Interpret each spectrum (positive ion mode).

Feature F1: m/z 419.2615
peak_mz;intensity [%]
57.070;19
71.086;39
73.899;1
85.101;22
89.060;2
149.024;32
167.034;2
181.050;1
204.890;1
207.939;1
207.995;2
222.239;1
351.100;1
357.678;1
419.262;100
Ion formula probably C17H35N6O6+. The call may need more than this one scan. Retention 23.0 min.
Candidates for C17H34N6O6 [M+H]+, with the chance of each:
- COCCN(COC)c1nc(N(CCOC)COC)nc(N(COC)COC)n1 0.22
- other 0.78
Peak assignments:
- 57.070 = C4H9+
- 71.086 = C5H11+
- 85.101 = C6H13+
- 89.060 = C4H9O2+
- 149.024 = C8H5O3+
- 167.034 = C8H7O4+
- 419.262 = C17H35N6O6+ (precursor)

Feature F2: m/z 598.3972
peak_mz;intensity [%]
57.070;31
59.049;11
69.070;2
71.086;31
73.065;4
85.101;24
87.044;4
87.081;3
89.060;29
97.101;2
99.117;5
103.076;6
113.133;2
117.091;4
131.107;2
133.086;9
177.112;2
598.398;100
Candidate ion formulas, none certain: C32H56NO9+ 0.25. Low-mass fragments fit 131.107 C7H15O2+, 113.133 C8H17+, 103.076 C5H11O2+, 99.117 C7H15+, 97.101 C7H13+, 89.060 C4H9O2+, 87.081 C5H11O+, 87.044 C4H7O2+, 85.101 C6H13+, 73.065 C4H9O+, 71.086 C5H11+, 69.070 C5H9+, 59.049 C3H7O+, 57.070 C4H9+. Often a marker: 89.060 (polyethylene glycol unit); isomers are possible. Retention 21.3 min.

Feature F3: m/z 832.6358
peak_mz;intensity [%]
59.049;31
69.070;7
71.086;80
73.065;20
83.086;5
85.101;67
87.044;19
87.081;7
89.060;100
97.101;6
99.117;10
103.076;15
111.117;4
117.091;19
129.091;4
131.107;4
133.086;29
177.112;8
Tentatively CCCCCCCCCCCCCCCCOCCOCCOCCOCCOCCOCCOCCOCCOCCOCCOCCOCCOCCO or a related isomer (C42H86O14, [M+NH4]+). Class: Organooxygen compounds. Retention 21.3 min.
Peak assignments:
- 59.049 = C3H7O+
- 69.070 = C5H9+
- 71.086 = C5H11+
- 73.065 = C4H9O+
- 83.086 = C6H11+
- 85.101 = C6H13+
- 87.044 = C4H7O2+
- 87.081 = C5H11O+
- 89.060 = C4H9O2+
- 97.101 = C7H13+
- 99.117 = C7H15+
- 103.076 = C5H11O2+
- 117.091 = C6H13O2+
- 129.091 = C7H13O2+
- 133.086 = C6H13O3+
- 177.112 = C8H17O4+

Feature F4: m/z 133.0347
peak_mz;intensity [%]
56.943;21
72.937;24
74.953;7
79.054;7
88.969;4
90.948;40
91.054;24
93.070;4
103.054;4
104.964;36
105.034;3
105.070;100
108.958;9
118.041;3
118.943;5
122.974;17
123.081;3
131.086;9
Unassigned. Retention 30.0 min.

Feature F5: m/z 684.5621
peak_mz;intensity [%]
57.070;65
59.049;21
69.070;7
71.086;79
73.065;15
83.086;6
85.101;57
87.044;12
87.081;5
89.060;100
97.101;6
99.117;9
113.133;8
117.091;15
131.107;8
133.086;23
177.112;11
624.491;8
Likely formula C36H74O10 ([M+NH4]+, ion C36H78NO10+). Class: Organooxygen compounds. Retention 22.3 min.
Candidates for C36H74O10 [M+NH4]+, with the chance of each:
- CCCCCCCCCCCCOCC(C)OCC(C)OCC(C)OCC(C)OCC(C)OCC(C)OCCOCCOCCO 0.23
- CCCCCCCCCCCCCCCCCCOCCOCCOCCOCCOCCOCCOCCOCCOCCO 0.06
- CCCCCCCCCCCCCCOCC(C)OCC(C)OCC(C)OCC(C)OCCOCCOCCOCCOCCO 0.04
- other 0.67
Peak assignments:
- 57.070 = C4H9+
- 59.049 = C3H7O+
- 69.070 = C5H9+
- 71.086 = C5H11+
- 73.065 = C4H9O+
- 83.086 = C6H11+
- 85.101 = C6H13+
- 87.044 = C4H7O2+
- 87.081 = C5H11O+
- 97.101 = C7H13+
- 99.117 = C7H15+
- 113.133 = C8H17+
- 117.091 = C6H13O2+
- 131.107 = C7H15O2+

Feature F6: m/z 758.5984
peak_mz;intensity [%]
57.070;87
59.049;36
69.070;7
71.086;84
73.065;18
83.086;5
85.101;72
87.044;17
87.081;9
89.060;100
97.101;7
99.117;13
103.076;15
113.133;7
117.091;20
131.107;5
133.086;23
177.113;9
Tentatively CCCCCCCCCCCCCCCCCOCCOCCOCCOCCOCCOCCOCCOCCOCCOCCOCCO or a related isomer (C39H80O12, [M+NH4]+). Class: Organooxygen compounds. Retention 21.6 min.
Candidates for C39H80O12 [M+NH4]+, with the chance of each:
- CCCCCCCCCCCCOCC(C)OCC(C)OCC(C)OCC(C)OCC(C)OCCOCCOCCOCCOCCOCCO 0.09
- CCCCCCCCCCCCCOCC(C)OCC(C)OCC(C)OCC(C)OCCOCCOCCOCCOCCOCCOCCO (in silico) 0.07
- CCCCCCCCCCCCCCCCCOCCOCCOCCOCCOCCOCCOCCOCCOCCOCCOCCO 0.04
- other 0.80
Peak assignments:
- 57.070 = C4H9+
- 59.049 = C3H7O+
- 69.070 = C5H9+
- 71.086 = C5H11+
- 73.065 = C4H9O+
- 83.086 = C6H11+
- 85.101 = C6H13+
- 87.044 = C4H7O2+
- 87.081 = C5H11O+
- 89.060 = C4H9O2+
- 97.101 = C7H13+
- 99.117 = C7H15+
- 103.076 = C5H11O2+
- 113.133 = C8H17+
- 117.091 = C6H13O2+
- 131.107 = C7H15O2+
- 133.086 = C6H13O3+
- 177.113 = C8H17O4+

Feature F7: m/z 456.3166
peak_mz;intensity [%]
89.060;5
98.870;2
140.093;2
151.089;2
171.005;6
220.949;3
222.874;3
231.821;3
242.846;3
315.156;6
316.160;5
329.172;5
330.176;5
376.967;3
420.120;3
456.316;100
Ion formula probably C27H44NaO4+. What was isolated is the M+1 isotope of that ion. Retention 23.4 min.

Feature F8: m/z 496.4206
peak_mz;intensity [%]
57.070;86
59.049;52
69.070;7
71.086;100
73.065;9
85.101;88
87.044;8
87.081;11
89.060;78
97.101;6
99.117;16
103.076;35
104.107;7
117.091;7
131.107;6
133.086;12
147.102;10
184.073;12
Likely formula C26H54O7 ([M+NH4]+, ion C26H58NO7+). Class: Organooxygen compounds. Retention 21.1 min.
Candidates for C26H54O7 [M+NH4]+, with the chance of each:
- 3,6,9,12,15,18-Hexaoxadotriacontan-1-ol, CCCCCCCCCCCCCCOCCOCCOCCOCCOCCOCCO 0.06
- CCCCCCCCCCCCCOCCOCCOCCOCCOCCOCCOC 0.04
- other 0.90
Peak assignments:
- 57.070 = C4H9+
- 59.049 = C3H7O+
- 69.070 = C5H9+
- 71.086 = C5H11+
- 73.065 = C4H9O+
- 85.101 = C6H13+
- 87.044 = C4H7O2+
- 87.081 = C5H11O+
- 97.101 = C7H13+
- 99.117 = C7H15+
- 103.076 = C5H11O2+
- 117.091 = C6H13O2+
- 131.107 = C7H15O2+
- 147.102 = C7H15O3+

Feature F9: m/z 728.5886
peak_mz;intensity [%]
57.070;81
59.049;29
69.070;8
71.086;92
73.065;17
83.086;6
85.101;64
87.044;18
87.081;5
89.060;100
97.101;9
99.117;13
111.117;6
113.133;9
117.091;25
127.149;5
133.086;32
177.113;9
Tentatively CCCCCCCCCCCCCCCCCCOCCOCCOCCOCCOCCOCCOCCOCCOCCOCCO or a related isomer (C38H78O11, [M+NH4]+). Class: Organooxygen compounds. Retention 22.1 min.
Candidates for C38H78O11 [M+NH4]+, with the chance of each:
- CCCCCCCCCCCCCCCCCCOCCOCCOCCOCCOCCOCCOCCOCCOCCOCCO 0.50
- other 0.50
Peak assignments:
- 57.070 = C4H9+
- 59.049 = C3H7O+
- 69.070 = C5H9+
- 71.086 = C5H11+
- 73.065 = C4H9O+
- 83.086 = C6H11+
- 85.101 = C6H13+
- 87.044 = C4H7O2+
- 87.081 = C5H11O+
- 97.101 = C7H13+
- 99.117 = C7H15+
- 111.117 = C8H15+
- 113.133 = C8H17+
- 117.091 = C6H13O2+
- 127.149 = C9H19+

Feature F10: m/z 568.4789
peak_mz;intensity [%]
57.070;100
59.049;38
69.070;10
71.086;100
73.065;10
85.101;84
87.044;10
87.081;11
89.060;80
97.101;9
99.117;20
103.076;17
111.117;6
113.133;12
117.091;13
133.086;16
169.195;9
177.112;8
Likely formula C30H62O8 ([M+NH4]+, ion C30H66NO8+). Class: Organooxygen compounds. Retention 21.7 min.
Candidates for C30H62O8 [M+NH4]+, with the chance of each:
- CCCCCCCCCCCCCOCC(C)OCC(C)OCC(C)OCCOCCOCCOCCO 0.20
- CCCCCCCCCCCCCOCCOCCOCCOCCOCCOCCOCCOC(C)C 0.05
- other 0.75
Peak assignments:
- 57.070 = C4H9+
- 59.049 = C3H7O+
- 69.070 = C5H9+
- 71.086 = C5H11+
- 73.065 = C4H9O+
- 85.101 = C6H13+
- 87.044 = C4H7O2+
- 87.081 = C5H11O+
- 97.101 = C7H13+
- 99.117 = C7H15+
- 103.076 = C5H11O2+
- 111.117 = C8H15+
- 113.133 = C8H17+
- 117.091 = C6H13O2+
- 169.195 = C12H25+

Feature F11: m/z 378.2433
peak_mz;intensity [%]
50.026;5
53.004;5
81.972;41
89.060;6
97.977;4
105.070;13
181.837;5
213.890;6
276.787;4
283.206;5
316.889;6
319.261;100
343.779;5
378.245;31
Low-mass fragments fit 105.070 C8H9+, 89.060 C4H9O2+. Retention 21.7 min.

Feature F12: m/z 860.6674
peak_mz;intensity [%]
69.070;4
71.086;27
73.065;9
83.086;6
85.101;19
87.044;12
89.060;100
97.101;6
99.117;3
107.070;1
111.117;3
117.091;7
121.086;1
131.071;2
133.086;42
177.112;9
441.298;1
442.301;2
Tentatively CCCCCCCCCCCCCCCCCCOCCOCCOCCOCCOCCOCCOCCOCCOCCOCCOCCOCCOCCO or a related isomer (C44H90O14, [M+NH4]+). Retention 23.7 min.
Candidates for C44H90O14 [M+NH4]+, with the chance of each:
- CCCCCCCCCCCCCCCCCCOCCOCCOCCOCCOCCOCCOCCOCCOCCOCCOCCOCCOCCO 0.32
- other 0.68
Peak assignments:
- 71.086 = C5H11+
- 73.065 = C4H9O+
- 83.086 = C6H11+
- 85.101 = C6H13+
- 87.044 = C4H7O2+
- 89.060 = C4H9O2+
- 97.101 = C7H13+
- 117.091 = C6H13O2+
- 133.086 = C6H13O3+
- 177.112 = C8H17O4+

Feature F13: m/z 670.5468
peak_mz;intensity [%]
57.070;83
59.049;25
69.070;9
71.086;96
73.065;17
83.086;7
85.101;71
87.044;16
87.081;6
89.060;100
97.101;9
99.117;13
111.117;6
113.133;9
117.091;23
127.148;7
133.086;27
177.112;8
Likely formula C35H72O10 ([M+NH4]+, ion C35H76NO10+). Class: Organooxygen compounds. Retention 21.9 min.
Candidates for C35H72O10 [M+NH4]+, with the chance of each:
- CCCCCCCCCCCCOCC(C)OCC(C)OCC(C)OCC(C)OCC(C)OCCOCCOCCOCCO 0.07
- CCCCCCCCCCCCOCCOCCOCCOCCOCCOCCOCCOCCOCCOCCCCC 0.07
- CCCCCCCCCCCCOCCOCCOCCOCCOC(C)COC(C)COC(C)COC(C)COC(C)CO 0.05
- CCCCCCCCCCCCOCCOCCOCCOCCOCCOCCOCCOCCOCCOCC(C)CC 0.05
- other 0.76
Peak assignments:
- 57.070 = C4H9+
- 59.049 = C3H7O+
- 69.070 = C5H9+
- 71.086 = C5H11+
- 73.065 = C4H9O+
- 83.086 = C6H11+
- 85.101 = C6H13+
- 87.044 = C4H7O2+
- 87.081 = C5H11O+
- 97.101 = C7H13+
- 99.117 = C7H15+
- 111.117 = C8H15+
- 113.133 = C8H17+
- 117.091 = C6H13O2+
- 127.148 = C9H19+

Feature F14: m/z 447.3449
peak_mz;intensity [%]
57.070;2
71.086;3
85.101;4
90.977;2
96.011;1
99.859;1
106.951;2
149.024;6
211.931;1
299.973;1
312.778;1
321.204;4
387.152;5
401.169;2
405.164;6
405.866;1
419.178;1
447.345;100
Ion formula probably C26H48NaO4+. A better scan would help confirm this. Retention 24.8 min.

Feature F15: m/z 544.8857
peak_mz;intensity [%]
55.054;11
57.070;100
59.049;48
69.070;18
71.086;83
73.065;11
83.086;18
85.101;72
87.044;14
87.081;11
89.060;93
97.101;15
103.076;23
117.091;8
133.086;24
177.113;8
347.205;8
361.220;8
Low-mass fragments fit 103.076 C5H11O2+, 97.101 C7H13+, 89.060 C4H9O2+, 87.081 C5H11O+, 87.044 C4H7O2+, 85.101 C6H13+, 83.086 C6H11+, 73.065 C4H9O+, 71.086 C5H11+, 69.070 C5H9+, 59.049 C3H7O+, 57.070 C4H9+, 55.054 C4H7+. Often a marker: 89.060 (polyethylene glycol unit); isomers are possible. Retention 21.2 min.

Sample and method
MS platform: Q Exactive HF
Study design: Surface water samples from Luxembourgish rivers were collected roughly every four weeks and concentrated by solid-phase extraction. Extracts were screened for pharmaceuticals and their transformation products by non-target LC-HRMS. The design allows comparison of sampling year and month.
Method: LC-HRMS Q Exactive HF, positive mode
Setting: river, Luxembourg monitoring
Extract: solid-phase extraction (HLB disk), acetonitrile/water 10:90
Material: river surface water
Title: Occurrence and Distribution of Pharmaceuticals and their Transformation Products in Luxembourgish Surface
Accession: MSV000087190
